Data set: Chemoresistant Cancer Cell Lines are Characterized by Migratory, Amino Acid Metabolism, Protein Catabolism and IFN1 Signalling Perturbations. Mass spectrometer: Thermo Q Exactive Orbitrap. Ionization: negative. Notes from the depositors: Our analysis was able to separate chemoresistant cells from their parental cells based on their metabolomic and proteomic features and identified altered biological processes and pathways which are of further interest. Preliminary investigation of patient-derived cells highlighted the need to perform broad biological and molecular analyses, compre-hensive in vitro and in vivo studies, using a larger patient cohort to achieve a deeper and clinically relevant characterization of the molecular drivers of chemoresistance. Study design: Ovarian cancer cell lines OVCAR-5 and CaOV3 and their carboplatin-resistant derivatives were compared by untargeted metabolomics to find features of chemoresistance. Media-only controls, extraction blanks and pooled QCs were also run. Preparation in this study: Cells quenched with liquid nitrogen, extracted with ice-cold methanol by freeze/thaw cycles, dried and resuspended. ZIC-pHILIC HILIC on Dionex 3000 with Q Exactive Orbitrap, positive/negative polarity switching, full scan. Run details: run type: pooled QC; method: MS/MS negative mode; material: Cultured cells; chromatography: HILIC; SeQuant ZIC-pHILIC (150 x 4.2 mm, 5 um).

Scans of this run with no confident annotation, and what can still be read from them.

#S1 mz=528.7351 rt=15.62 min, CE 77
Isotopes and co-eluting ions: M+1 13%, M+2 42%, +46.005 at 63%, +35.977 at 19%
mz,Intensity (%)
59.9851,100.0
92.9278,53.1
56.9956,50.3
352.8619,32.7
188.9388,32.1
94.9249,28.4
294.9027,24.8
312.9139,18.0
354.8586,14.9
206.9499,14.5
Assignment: Reads as inorganic or metal-containing ion. Confidence 0.80.

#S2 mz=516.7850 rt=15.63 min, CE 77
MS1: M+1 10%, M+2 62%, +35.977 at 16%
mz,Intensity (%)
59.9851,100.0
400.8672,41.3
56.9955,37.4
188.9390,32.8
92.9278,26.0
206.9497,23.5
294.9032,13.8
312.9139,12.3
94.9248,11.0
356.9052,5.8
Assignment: Reads as inorganic or metal-containing ion. Confidence 0.80.

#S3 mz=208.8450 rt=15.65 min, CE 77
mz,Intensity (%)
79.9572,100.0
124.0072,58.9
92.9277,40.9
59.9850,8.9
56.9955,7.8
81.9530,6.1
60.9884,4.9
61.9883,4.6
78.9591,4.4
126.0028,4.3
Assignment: Reads as inorganic or metal-containing ion. Confidence 0.65.

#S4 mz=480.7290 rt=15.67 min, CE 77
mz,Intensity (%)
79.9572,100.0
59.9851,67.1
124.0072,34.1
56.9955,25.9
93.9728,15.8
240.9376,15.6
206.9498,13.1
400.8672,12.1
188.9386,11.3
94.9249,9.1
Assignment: Reads as inorganic or metal-containing ion. Confidence 0.65. The spectrum may be mixed.

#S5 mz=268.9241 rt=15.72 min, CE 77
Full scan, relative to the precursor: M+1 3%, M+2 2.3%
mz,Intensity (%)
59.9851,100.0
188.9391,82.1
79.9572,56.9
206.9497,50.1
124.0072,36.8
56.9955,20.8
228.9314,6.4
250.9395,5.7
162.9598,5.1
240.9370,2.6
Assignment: Reads as inorganic or metal-containing ion. Confidence 0.80.

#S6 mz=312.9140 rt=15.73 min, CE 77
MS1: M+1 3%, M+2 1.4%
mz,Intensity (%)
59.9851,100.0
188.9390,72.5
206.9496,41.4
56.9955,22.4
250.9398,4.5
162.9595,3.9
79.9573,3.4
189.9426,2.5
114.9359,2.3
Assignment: Reads as inorganic or metal-containing ion. Confidence 0.80.

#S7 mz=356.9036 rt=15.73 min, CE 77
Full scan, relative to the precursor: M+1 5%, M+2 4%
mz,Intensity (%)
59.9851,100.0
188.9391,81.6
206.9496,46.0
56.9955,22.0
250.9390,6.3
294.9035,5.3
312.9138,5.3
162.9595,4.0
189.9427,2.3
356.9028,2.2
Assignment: Reads as inorganic or metal-containing ion. Confidence 0.80.

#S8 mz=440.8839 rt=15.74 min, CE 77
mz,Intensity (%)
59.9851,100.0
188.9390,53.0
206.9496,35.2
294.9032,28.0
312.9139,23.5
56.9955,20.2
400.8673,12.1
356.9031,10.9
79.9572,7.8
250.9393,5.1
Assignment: Reads as inorganic or metal-containing ion. Confidence 0.80. The spectrum may be mixed.
